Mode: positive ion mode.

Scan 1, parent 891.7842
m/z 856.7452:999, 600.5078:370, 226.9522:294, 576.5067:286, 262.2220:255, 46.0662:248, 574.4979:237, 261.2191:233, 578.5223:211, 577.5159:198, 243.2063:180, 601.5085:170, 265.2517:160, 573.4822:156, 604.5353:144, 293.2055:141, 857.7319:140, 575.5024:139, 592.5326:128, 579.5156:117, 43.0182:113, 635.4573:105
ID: Precursor loses H2O + NH3 to 856.7452. Low-mass fragments fit 46.0662 C2H8N+, 43.0182 C2H3O+.

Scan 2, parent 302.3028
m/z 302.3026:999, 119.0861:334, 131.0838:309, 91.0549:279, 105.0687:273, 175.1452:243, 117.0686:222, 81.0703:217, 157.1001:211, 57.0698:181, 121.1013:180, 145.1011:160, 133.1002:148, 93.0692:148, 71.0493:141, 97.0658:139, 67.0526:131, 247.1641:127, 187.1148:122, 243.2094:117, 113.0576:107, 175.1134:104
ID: Low-mass fragments fit 97.0658 C6H9O+, 93.0692 C7H9+, 91.0549 C7H7+, 81.0703 C6H9+, 57.0698 C4H9+. Often a marker: 91.0549 (benzyl or tropylium); isomers are possible.

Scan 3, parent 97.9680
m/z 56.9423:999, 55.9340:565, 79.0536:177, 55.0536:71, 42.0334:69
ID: Reads as inorganic or metal-containing ion.

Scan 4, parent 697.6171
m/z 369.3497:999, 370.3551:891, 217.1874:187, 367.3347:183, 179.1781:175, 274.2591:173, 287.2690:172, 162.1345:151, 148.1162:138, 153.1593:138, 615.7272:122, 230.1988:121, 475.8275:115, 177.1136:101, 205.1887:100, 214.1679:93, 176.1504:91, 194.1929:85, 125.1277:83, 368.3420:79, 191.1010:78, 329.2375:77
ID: No annotation.

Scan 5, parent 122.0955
m/z 79.0546:999 C6H7+ (loss of C2H5N), 95.0424:599, 41.0389:547 C3H5+ (loss of C5H7N), 77.0393:371 C6H5+ (loss of C2H7N), 122.0973:361 C8H12N+ (precursor), 52.0189:346 C3H2N+ (loss of C5H10), 58.9953:306, 106.0641:303 C7H8N+ (loss of CH4), 81.0715:258, 55.0156:256, 53.0215:71
ID: Best ion formula, uncertain: C8H12N+. The call may need more than this one scan.
Candidates for C8H11N [M+H]+, with the chance of each: 2,4,6-Trimethylpyridine, Cc1cc(C)nc(C)c1: 31%; 2,3,6-trimethylpyridine, Cc1ccc(C)c(C)n1: 5%; not listed: 64%

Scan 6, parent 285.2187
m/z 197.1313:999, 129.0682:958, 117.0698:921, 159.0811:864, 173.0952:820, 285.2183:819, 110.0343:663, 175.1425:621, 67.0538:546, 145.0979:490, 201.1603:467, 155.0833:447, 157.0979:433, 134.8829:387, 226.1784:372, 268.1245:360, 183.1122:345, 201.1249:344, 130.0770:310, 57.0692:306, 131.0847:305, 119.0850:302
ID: Low-mass fragments fit 119.0850 C9H11+, 67.0538 C5H7+, 57.0692 C4H9+.

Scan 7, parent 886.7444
m/z 627.5309:999 C41H71O4+, 589.4777:655 C37H65O5+, 283.0188:283, 599.5017:236 C39H67O4+, 341.3033:168 C21H41O3+, 591.4985:123 C37H67O5+, 615.4950:115 C39H67O5+, 590.4841:112, 886.7448:107 C55H100NO7+ (precursor), 869.7123:101, 587.4659:93 C37H63O5+, 125.0983:71, 573.4962:67, 603.5357:62 C39H71O4+, 361.2638:59, 631.3865:58, 111.1164:58 C8H15+, 165.1270:57 C11H17O+, 100.0848:54, 219.1747:50 C15H23O+, 604.5333:47 C38H70NO4+, 592.5082:44
ID: Ion C55H100NO7+, likely [M+NH4]+ of C55H96O7; structure open.

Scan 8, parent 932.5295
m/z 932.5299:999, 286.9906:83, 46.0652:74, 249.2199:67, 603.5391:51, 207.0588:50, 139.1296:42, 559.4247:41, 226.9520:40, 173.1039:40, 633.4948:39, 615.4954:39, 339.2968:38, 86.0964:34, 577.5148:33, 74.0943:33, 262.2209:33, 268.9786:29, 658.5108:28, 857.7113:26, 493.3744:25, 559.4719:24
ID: Low-mass fragments fit 86.0964 C5H12N+, 46.0652 C2H8N+. Often a marker: 86.0964 (leucine or isoleucine immonium); isomers are possible.

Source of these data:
Sample origin: Homo sapiens
Acquired on: 6545 Q-TOF LC/MS
Data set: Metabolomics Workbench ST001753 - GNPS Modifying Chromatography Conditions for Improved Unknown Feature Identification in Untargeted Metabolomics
Keywords: GNPS
